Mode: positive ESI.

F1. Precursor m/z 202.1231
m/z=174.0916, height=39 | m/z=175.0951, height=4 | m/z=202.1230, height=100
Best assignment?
Tentatively 6-ethoxy-2,4-dimethylquinoline, CCOc1ccc2nc(C)cc(C)c2c1 (C13H15NO, [M+H]+). Retention time: 335 s.
Structure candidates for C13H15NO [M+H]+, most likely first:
6-ethoxy-2,4-dimethylquinoline, CCOc1ccc2nc(C)cc(C)c2c1, p=0.67
something else, p=0.33
Fragment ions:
202.1230 precursor
174.0916 C11H12NO+

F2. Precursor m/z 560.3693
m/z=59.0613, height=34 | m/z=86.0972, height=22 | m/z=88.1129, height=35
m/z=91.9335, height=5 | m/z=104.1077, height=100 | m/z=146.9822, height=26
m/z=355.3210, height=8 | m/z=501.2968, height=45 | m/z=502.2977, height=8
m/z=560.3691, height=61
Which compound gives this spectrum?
Likely the lipid LPC 19:0 (C27H56NO7P, [M+Na]+). Retention time: 335 s.
Fragment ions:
560.3691 precursor
501.2968 C24H47NaO7P+
355.3210 C22H43O3+
146.9822 C2H5NaO4P+
104.1077 C5H14NO+
88.1129 C5H14N+
86.0972 C5H12N+

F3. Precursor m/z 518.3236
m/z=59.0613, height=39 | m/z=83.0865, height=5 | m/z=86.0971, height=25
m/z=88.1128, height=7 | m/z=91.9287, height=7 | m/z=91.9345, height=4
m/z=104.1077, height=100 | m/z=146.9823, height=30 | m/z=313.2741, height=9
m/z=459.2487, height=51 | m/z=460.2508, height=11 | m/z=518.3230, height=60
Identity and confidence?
Tentatively the lipid LPC 16:0 (C24H50NO7P, [M+Na]+). Retention time: 335 s.
Fragment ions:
518.3230 precursor
459.2487 C21H41NaO7P+
313.2741 C19H37O3+
146.9823 C2H5NaO4P+
104.1077 C5H14NO+
88.1128 C5H14N+
86.0971 C5H12N+
83.0865 C6H11+

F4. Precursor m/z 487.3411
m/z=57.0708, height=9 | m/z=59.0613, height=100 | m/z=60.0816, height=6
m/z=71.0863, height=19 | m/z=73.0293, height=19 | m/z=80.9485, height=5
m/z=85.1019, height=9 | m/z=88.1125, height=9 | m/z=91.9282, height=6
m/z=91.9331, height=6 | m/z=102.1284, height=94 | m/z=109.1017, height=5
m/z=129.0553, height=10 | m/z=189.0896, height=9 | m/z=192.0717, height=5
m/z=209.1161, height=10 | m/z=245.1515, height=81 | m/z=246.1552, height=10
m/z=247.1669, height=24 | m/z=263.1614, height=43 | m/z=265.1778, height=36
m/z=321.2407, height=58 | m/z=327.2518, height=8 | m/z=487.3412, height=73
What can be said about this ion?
Small ions: 102.1284 C6H16N+, 88.1125 C5H14N+, 85.1019 C6H13+, 73.0293 C3H5O2+, 71.0863 C5H11+, 60.0816 C3H10N+, 59.0613 C2H7N2+, 57.0708 C4H9+. Retention time: 336 s.

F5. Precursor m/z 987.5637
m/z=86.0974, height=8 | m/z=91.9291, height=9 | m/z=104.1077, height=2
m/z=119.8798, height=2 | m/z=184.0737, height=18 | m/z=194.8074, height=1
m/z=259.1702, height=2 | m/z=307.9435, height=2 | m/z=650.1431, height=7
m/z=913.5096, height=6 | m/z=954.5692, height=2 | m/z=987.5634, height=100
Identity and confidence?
Small ions: 104.1077 C5H14NO+, 86.0974 C5H12N+. Retention time: 336 s.

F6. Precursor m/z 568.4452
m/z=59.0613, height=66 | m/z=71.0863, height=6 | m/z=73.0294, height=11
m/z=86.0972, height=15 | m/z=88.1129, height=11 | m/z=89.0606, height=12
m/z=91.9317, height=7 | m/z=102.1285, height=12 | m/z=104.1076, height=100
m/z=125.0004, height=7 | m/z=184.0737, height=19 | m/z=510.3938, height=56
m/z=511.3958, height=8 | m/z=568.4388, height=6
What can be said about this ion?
Tentative composition C28H63N3O6P+. Retention time: 337 s.
Fragment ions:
510.3938 C26H57NO6P+
125.0004 C2H6O4P+
104.1076 C5H14NO+
102.1285 C6H16N+
88.1129 C5H14N+
86.0972 C5H12N+
73.0294 C3H5O2+
71.0863 C5H11+
59.0613 C2H7N2+

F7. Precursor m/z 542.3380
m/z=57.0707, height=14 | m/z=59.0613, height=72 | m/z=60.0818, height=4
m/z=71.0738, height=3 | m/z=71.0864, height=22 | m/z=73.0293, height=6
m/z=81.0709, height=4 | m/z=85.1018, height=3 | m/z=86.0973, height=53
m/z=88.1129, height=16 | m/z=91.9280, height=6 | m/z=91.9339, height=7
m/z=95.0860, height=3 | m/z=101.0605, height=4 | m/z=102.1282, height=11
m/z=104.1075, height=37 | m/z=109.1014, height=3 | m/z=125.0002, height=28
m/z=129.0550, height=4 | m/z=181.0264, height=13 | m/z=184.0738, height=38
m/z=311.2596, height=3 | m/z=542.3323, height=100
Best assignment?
Small ions: 104.1075 C5H14NO+, 102.1282 C6H16N+, 88.1129 C5H14N+, 86.0973 C5H12N+, 81.0709 C6H9+, 73.0293 C3H5O2+, 71.0864 C5H11+, 60.0818 C3H10N+, 59.0613 C2H7N2+, 57.0707 C4H9+. Often a marker: 104.1075 (choline); isomers are possible. Retention time: 337 s.

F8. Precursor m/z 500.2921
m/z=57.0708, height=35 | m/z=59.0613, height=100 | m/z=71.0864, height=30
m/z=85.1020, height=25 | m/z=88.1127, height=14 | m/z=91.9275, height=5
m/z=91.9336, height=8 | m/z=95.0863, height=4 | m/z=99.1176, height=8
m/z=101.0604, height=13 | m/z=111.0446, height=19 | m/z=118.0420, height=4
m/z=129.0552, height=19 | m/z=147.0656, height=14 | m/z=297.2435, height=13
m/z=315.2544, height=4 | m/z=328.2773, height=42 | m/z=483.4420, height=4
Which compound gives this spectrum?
Tentative formulas, best first: C31H38N3O3+ (score 0.21, explains 91%). Small ions: 99.1176 C7H15+, 88.1127 C5H14N+, 85.1020 C6H13+, 71.0864 C5H11+, 59.0613 C2H7N2+, 57.0708 C4H9+. Retention time: 337 s.

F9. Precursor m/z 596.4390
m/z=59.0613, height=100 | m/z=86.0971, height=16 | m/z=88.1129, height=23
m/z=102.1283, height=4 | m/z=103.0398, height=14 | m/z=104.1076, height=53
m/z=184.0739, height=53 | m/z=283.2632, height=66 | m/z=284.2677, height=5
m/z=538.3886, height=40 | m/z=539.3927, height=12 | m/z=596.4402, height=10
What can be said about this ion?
Small ions: 104.1076 C5H14NO+, 103.0398 C4H7O3+, 88.1129 C5H14N+, 86.0971 C5H12N+, 59.0613 C2H7N2+. Often a marker: 104.1076 (choline); isomers are possible. Retention time: 337 s.

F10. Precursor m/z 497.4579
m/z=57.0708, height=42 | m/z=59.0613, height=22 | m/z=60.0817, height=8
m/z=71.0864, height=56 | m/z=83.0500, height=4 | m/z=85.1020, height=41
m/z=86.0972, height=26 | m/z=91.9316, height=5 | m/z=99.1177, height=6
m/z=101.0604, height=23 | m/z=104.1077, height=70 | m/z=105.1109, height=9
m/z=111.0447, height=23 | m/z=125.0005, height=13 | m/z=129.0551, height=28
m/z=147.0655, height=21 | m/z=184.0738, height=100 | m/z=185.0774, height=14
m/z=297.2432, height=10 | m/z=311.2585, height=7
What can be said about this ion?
Small ions: 104.1077 C5H14NO+, 99.1177 C7H15+, 86.0972 C5H12N+, 85.1020 C6H13+, 71.0864 C5H11+, 60.0817 C3H10N+, 59.0613 C2H7N2+, 57.0708 C4H9+. Often a marker: 104.1077 (choline); isomers are possible. Retention time: 338 s.

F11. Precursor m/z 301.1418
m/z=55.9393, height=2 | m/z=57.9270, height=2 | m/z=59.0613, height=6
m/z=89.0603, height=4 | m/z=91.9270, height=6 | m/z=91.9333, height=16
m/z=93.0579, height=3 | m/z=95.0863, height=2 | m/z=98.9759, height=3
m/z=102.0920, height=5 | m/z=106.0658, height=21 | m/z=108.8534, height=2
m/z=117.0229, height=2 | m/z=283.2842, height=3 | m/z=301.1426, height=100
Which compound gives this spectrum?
Small ions: 106.0658 C7H8N+, 95.0863 C7H11+, 89.0603 C4H9O2+, 59.0613 C2H7N2+. Often a marker: 89.0603 (polyethylene glycol unit); isomers are possible. Retention time: 338 s.

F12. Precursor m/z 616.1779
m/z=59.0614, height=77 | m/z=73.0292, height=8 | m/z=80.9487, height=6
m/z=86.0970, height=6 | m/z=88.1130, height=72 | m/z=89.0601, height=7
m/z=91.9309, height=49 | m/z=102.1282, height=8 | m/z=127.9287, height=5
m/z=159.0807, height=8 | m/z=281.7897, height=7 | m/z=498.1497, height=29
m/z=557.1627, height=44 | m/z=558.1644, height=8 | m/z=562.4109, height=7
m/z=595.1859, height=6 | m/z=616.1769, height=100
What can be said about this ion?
Small ions: 102.1282 C6H16N+, 89.0601 C4H9O2+, 88.1130 C5H14N+, 86.0970 C5H12N+, 73.0292 C3H5O2+, 59.0614 C2H7N2+. Retention time: 338 s.

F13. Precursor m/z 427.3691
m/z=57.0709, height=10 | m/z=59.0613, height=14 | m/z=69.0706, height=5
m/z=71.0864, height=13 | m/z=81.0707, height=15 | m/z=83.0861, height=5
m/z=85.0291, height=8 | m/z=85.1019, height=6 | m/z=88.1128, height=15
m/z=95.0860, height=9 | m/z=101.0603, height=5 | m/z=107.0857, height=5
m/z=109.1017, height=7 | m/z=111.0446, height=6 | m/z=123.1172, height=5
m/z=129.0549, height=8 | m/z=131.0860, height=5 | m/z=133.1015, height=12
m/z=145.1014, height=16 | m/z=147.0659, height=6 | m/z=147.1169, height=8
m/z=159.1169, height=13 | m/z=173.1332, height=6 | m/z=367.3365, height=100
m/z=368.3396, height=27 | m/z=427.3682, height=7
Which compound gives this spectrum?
Tentative formulas, best first: C28H47N2O+ (score 0.46, explains 78%). Small ions: 173.1332 C13H17+, 133.1015 C10H13+, 131.0860 C10H11+, 123.1172 C9H15+, 109.1017 C8H13+, 107.0857 C8H11+, 95.0860 C7H11+, 88.1128 C5H14N+, 85.1019 C6H13+, 85.0291 C4H5O2+, 83.0861 C6H11+, 81.0707 C6H9+, 71.0864 C5H11+, 59.0613 C2H7N2+, 57.0709 C4H9+. Retention time: 338 s.

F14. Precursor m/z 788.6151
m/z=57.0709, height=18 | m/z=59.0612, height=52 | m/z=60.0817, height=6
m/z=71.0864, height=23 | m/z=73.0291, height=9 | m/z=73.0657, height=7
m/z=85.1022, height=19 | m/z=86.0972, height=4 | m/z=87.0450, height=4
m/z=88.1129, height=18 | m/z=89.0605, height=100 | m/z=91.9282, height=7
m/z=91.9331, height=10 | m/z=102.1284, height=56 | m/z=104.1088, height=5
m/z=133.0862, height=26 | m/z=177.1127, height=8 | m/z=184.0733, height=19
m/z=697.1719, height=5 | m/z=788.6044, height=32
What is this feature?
Tentative composition C40H86NO13+. Retention time: 340 s.
Fragment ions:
177.1127 C8H17O4+
133.0862 C6H13O3+
89.0605 C4H9O2+
87.0450 C4H7O2+
85.1022 C6H13+
73.0657 C4H9O+
73.0291 C3H5O2+
71.0864 C5H11+
57.0709 C4H9+

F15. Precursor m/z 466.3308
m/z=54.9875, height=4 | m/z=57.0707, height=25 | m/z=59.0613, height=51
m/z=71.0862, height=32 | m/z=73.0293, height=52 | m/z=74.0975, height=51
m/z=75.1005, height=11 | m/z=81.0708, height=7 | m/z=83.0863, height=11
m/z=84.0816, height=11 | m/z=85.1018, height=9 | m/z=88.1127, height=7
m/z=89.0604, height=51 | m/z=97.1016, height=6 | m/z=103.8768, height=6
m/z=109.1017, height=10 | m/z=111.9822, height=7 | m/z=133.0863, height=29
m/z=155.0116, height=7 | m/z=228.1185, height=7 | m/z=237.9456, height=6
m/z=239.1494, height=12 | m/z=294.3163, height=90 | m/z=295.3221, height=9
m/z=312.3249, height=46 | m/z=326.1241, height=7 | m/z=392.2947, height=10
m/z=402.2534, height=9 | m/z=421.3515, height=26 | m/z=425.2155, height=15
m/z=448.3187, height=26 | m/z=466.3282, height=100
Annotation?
C23H49NO6P+; most likely C23H48NO6P as [M+H]+. No structure assigned. Retention time: 340 s.
Fragment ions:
466.3282 precursor
448.3187 C23H47NO5P+
392.2947 C20H43NO4P+
294.3163 C20H40N+
155.0116 C3H8O5P+
109.1017 C8H13+
97.1016 C7H13+
88.1127 C5H14N+
85.1018 C6H13+
84.0816 C5H10N+
83.0863 C6H11+
81.0708 C6H9+
74.0975 C4H12N+
73.0293 C3H5O2+
71.0862 C5H11+
57.0707 C4H9+

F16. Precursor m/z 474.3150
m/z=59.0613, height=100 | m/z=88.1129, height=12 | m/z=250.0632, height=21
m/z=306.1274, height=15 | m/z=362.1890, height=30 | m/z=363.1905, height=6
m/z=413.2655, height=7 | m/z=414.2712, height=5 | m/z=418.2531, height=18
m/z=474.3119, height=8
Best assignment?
Tentative composition C28H45NO3P+. A better scan would help confirm this. Some main peaks are unassigned, so the spectrum may be mixed. Retention time: 341 s.

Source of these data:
Organism: Homo sapiens
Instrument: Q-Exactive
Preparation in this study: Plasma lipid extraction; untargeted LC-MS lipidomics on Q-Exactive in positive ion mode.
Clinical group: normal control
Method: positive mode LC-MS, Q-Exactive
Material: plasma
Title: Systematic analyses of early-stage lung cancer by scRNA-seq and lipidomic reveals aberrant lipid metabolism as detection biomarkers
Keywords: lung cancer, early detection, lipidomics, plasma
